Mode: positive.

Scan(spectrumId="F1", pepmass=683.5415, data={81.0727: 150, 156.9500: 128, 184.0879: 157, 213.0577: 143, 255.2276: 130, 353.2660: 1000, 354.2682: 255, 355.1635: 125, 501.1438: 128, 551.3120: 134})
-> Composition C38H76NaO8+; not identified further. A better scan would help confirm this. Much of the strong signal is not assigned to this ion. Eluted at 8.4 min.

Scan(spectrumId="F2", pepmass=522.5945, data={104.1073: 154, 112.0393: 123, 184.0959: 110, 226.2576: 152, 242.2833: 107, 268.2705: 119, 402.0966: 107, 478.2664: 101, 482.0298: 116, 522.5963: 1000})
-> Ion formula probably C36H76N+. A better scan would help confirm this. Eluted at 8.5 min.

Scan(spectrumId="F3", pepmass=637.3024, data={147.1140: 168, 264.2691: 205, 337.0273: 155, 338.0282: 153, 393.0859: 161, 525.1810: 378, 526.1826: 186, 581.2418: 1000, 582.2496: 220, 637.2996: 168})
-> Ion formula probably C23H46N6NaO13+. A better scan would help confirm this. Eluted at 8.6 min.
Peak assignments: 264.2691: C18H34N+; 525.1810: C15H30N6NaO13+; 581.2418: C19H38N6NaO13+ (loss of C4H8); 637.2996: C23H46N6NaO13+ precursor

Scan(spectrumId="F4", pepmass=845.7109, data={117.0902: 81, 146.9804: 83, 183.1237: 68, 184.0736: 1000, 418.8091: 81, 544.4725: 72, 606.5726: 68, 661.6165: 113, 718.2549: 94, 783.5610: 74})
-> Probably PC O-40:2, C48H94NO7P, as [M+NH4]+. Eluted at 8.6 min.
Peak assignments: 117.0902: C6H13O2+; 184.0736: C5H15NO4P+; 661.6165: C43H81O4+

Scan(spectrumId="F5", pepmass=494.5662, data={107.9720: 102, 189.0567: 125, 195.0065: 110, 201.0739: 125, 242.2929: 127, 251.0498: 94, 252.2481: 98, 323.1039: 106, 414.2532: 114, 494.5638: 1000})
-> Ion formula probably C34H72N+. A better scan would help confirm this. Eluted at 8.7 min.

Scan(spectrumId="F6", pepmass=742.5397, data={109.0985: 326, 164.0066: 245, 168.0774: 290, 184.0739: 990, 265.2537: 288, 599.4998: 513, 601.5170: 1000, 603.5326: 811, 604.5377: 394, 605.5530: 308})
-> Ion formula probably C41H77NO8P+. Eluted at 8.8 min.
Peak assignments: 168.0774: C5H15NO3P+; 184.0739: C5H15NO4P+; 265.2537: C18H33O+; 601.5170: C39H69O4+; 603.5326: C39H71O4+; 605.5530: C39H73O4+

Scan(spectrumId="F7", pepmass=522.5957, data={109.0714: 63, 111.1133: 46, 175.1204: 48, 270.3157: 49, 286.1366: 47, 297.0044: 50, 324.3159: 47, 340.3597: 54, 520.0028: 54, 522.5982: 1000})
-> Ion formula probably C36H76N+. A better scan would help confirm this. Eluted at 9.0 min.

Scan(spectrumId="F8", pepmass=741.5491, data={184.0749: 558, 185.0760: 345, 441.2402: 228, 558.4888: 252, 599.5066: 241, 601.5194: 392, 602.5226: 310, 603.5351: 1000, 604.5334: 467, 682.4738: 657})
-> Neutral losses: C3H9N to 682.4738. Eluted at 9.1 min.

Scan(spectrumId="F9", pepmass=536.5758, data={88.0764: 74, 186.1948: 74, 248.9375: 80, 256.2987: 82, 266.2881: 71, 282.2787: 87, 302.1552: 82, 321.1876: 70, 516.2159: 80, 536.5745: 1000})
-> Ion formula probably C36H74NO+. Eluted at 9.3 min.

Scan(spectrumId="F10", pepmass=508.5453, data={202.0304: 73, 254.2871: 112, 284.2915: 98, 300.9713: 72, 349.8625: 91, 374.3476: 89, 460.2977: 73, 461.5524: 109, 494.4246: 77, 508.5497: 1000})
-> Ion formula probably C34H70NO+. Eluted at 9.3 min.

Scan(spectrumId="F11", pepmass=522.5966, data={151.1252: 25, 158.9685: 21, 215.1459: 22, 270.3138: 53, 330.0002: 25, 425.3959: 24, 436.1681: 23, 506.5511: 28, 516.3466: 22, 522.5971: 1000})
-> Ion formula probably C36H76N+. Eluted at 9.5 min.

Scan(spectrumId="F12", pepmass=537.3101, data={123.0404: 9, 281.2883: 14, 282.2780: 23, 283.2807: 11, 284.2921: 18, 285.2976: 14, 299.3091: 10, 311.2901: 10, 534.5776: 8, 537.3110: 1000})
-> Ion formula probably C31H47NaO4P+. Another ion of the same compound would help confirm this. Eluted at 9.5 min.

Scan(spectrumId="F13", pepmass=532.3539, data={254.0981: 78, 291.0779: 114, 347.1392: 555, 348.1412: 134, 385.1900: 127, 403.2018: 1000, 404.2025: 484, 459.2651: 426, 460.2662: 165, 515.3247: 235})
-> Ion formula probably C31H51NO4P+. Another ion of the same compound would help confirm this. Eluted at 9.6 min.
Peak assignments: 291.0779: C15H16O4P+; 347.1392: C19H24O4P+; 403.2018: C23H32O4P+; 459.2651: C27H40O4P+ (loss of C4H11N); 515.3247: C31H48O4P+ (loss of NH3)

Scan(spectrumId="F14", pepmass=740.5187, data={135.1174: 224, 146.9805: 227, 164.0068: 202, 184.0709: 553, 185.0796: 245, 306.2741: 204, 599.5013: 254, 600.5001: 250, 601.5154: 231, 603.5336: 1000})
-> Ion formula probably C41H75NO8P+. A better scan would help confirm this. Eluted at 9.8 min.
Peak assignments: 135.1174: C10H15+; 185.0796: C9H13O4+; 599.5013: C39H67O4+; 600.5001: C38H66NO4+; 603.5336: C39H71O4+

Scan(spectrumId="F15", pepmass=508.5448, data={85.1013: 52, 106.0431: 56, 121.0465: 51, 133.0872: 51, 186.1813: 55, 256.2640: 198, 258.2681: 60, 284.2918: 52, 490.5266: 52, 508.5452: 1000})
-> Ion formula probably C34H70NO+. A better scan would help confirm this. Eluted at 9.8 min.

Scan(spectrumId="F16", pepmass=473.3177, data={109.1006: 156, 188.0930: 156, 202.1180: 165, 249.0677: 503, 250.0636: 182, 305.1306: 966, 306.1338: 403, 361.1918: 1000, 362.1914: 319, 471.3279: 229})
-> C29H46O3P+; most likely C29H45O3P as [M+H]+. No structure assigned. A better scan would help confirm this. Eluted at 9.8 min.
Peak assignments: 109.1006: C8H13+; 249.0677: C13H14O3P+; 305.1306: C17H22O3P+; 361.1918: C21H30O3P+
Chance of each structure for C29H45O3P [M+H]+: CC(C)(C)c1ccc(OP(C)(=O)Oc2ccc(C(C)(C)C)cc2C(C)(C)C)c(C(C)(C)C)c1, p=22%; bis(2,4-ditert-butylphenyl) methyl phosphite, COP(Oc1ccc(C(C)(C)C)cc1C(C)(C)C)Oc1ccc(C(C)(C)C)cc1C(C)(C)C, p=12%; Cc1cc(C(C)(C)C)c(OP(O)Oc2ccc(C(C)(C)C)cc2C(C)(C)C)c(C(C)(C)C)c1, p=10%; not listed, p=56%

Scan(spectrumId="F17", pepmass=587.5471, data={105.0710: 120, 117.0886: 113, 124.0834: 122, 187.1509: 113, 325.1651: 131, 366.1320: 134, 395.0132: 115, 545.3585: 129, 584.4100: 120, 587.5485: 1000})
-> Ion formula probably C36H72N2NaO2+. Another ion of the same compound would help confirm this. Eluted at 10.1 min.

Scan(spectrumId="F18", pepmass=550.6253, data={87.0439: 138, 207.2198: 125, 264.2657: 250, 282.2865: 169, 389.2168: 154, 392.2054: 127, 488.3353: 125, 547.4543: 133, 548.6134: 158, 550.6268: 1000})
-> Ion formula probably C38H80N+. A better scan would help confirm this. Much of the strong signal is not assigned to this ion. Eluted at 10.1 min.

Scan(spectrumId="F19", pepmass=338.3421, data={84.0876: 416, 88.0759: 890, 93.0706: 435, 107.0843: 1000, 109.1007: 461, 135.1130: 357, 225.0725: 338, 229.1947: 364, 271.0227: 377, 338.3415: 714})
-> Ion formula probably C22H44NO+. A better scan would help confirm this. Eluted at 10.1 min.
Peak assignments: 88.0759: C4H10NO+; 93.0706: C7H9+; 107.0843: C8H11+; 109.1007: C8H13+; 338.3415: C22H44NO+ precursor

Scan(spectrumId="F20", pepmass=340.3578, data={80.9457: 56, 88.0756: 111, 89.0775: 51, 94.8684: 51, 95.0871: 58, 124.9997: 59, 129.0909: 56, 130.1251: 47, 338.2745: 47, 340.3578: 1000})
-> Ion formula probably C22H46NO+. Eluted at 10.2 min.

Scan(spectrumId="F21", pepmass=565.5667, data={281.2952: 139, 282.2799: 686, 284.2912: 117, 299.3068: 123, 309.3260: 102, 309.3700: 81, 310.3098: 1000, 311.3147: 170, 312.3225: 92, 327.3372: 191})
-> [M+H]+ of C36H72N2O2; probably N-[2-(hexadecanoylamino)ethyl]octadecanamide, CCCCCCCCCCCCCCCCCC(=O)NCCNC(=O)CCCCCCCCCCCCCCC or a near isomer. Likely class: Fatty Acyls. Eluted at 10.3 min.
Peak assignments: 281.2952: C18H37N2+; 282.2799: C18H36NO+; 299.3068: C18H39N2O+; 309.3260: C20H41N2+; 310.3098: C20H40NO+; 327.3372: C20H43N2O+
Chance of each structure for C36H72N2O2 [M+H]+: N-[2-(hexadecanoylamino)ethyl]octadecanamide, CCCCCCCCCCCCCCCCCC(=O)NCCNC(=O)CCCCCCCCCCCCCCC, p=74%; not listed, p=26%

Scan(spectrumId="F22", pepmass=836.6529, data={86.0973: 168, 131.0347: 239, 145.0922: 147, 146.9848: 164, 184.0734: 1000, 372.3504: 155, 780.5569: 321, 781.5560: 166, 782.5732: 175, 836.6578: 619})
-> Ion formula probably C49H91NO7P+. Eluted at 10.3 min.
Peak assignments: 86.0973: C5H12N+; 131.0347: C5H7O4+; 146.9848: C4H4O4P+; 184.0734: C5H15NO4P+; 836.6578: C49H91NO7P+ precursor

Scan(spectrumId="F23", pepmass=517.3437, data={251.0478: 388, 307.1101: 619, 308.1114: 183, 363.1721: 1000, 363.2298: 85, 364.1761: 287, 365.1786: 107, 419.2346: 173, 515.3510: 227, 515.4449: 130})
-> Ion formula probably C31H50O4P+. Another ion of the same compound would help confirm this. Eluted at 10.3 min.
Peak assignments: 307.1101: C16H20O4P+; 363.1721: C20H28O4P+; 419.2346: C24H36O4P+ (loss of C7H14)

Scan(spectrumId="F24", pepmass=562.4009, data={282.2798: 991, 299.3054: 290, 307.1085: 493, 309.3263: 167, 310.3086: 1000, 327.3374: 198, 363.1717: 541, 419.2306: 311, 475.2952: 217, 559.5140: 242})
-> Ion formula probably C33H57NO4P+. Eluted at 10.4 min.
Peak assignments: 282.2798: C18H36NO+; 307.1085: C16H20O4P+; 310.3086: C20H40NO+; 363.1717: C20H28O4P+; 475.2952: C28H44O4P+ (loss of C5H13N)
Chance of each structure for C33H53O4P [M+NH4]+: bis(2,4-ditert-butylphenyl) pentyl phosphate, CCCCCOP(=O)(Oc1ccc(C(C)(C)C)cc1C(C)(C)C)Oc1ccc(C(C)(C)C)cc1C(C)(C)C, p=12%; not listed, p=88%

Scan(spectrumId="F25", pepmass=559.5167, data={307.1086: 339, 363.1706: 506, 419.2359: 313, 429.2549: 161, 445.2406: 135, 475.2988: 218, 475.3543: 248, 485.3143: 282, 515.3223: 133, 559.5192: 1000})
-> Ion formula probably C34H68N2NaO2+. Another ion of the same compound would help confirm this. Much of the strong signal is not assigned to this ion. Eluted at 10.4 min.

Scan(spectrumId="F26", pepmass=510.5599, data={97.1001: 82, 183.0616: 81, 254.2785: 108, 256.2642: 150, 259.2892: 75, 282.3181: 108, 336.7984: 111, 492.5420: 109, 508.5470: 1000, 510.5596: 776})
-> Ion formula probably C34H72NO+. Eluted at 10.5 min.

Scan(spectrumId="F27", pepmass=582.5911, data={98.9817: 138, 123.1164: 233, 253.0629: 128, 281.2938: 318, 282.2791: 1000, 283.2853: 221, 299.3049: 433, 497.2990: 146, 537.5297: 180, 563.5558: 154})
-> Ion formula probably C36H76N3O2+. Another ion of the same compound would help confirm this. Eluted at 10.5 min.

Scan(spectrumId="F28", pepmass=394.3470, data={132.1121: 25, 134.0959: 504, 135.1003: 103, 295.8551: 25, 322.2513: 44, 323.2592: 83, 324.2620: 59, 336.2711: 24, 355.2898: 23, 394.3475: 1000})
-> C28H44N+; most likely C28H43N as [M+H]+. No structure assigned. A better scan would help confirm this. Eluted at 10.6 min.
Peak assignments: 134.0959: C9H12N+; 322.2513: C23H32N+ (loss of C5H12); 336.2711: C24H34N+ (loss of C4H10); 394.3475: C28H44N+ precursor
Chance of each structure for C28H43N [M+H]+: DODPA, CC(C)(C)CC(C)(C)c1ccc(Nc2ccc(C(C)(C)CC(C)(C)C)cc2)cc1, p=30%; CCC(C)CC(C)(C)c1ccc(Nc2ccc(C(C)(C)CC(C)(C)C)cc2)cc1, p=6%; not listed, p=64%

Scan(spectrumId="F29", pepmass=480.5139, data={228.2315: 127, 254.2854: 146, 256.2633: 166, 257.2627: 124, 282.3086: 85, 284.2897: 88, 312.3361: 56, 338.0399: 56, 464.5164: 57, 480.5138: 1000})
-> Ion formula probably C32H66NO+. Eluted at 10.6 min.

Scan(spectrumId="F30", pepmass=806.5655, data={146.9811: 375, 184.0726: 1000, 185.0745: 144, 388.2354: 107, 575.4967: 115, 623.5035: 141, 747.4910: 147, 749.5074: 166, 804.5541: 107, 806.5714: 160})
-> Tentatively the lipid PC 38:6 (C46H80NO8P, [M+H]+). Eluted at 10.7 min.
Peak assignments: 184.0726: C5H15NO4P+; 747.4910: C43H72O8P+ (loss of C3H9N); 749.5074: C43H74O8P+ (loss of C3H7N); 806.5714: C46H81NO8P+ precursor

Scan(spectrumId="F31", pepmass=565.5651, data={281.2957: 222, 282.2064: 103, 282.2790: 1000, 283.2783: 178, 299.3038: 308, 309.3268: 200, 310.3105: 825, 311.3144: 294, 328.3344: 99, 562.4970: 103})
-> Tentatively N-[2-(hexadecanoylamino)ethyl]octadecanamide, CCCCCCCCCCCCCCCCCC(=O)NCCNC(=O)CCCCCCCCCCCCCCC or a related isomer (C36H72N2O2, [M+H]+). A better scan would help confirm this. Eluted at 10.8 min.
Peak assignments: 281.2957: C18H37N2+; 282.2790: C18H36NO+; 299.3038: C18H39N2O+; 309.3268: C20H41N2+; 310.3105: C20H40NO+
Chance of each structure for C36H72N2O2 [M+H]+: N-[2-(hexadecanoylamino)ethyl]octadecanamide, CCCCCCCCCCCCCCCCCC(=O)NCCNC(=O)CCCCCCCCCCCCCCC, p=69%; not listed, p=31%

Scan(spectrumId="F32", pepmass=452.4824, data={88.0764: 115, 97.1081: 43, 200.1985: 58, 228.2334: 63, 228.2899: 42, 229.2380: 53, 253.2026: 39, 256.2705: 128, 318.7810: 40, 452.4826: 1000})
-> Ion formula probably C30H62NO+. A better scan would help confirm this. Eluted at 10.8 min.

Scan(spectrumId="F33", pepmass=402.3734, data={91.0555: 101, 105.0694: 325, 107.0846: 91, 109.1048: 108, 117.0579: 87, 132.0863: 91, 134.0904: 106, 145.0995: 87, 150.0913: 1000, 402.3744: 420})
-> Ion formula probably C27H48NO+. Eluted at 10.8 min.
Peak assignments: 91.0555: C7H7+; 105.0694: C8H9+; 107.0846: C8H11+; 150.0913: C9H12NO+; 402.3744: C27H48NO+ precursor

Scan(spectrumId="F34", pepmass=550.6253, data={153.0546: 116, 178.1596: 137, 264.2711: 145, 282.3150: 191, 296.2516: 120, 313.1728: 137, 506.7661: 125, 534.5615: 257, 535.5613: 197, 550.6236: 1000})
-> Ion formula probably C38H80N+. A better scan would help confirm this. Eluted at 10.9 min.

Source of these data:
Species named by the depositors: Homo sapiens
Mass spectrometer: maXis
Preparation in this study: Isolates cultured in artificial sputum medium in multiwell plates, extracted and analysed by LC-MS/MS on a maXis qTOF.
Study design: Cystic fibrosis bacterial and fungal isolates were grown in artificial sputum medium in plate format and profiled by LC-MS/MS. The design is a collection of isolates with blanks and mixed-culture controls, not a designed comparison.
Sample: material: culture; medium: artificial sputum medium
Study: CF Strains ASM Media
Tags: Cystic Fibrosis, isolates, pathogen
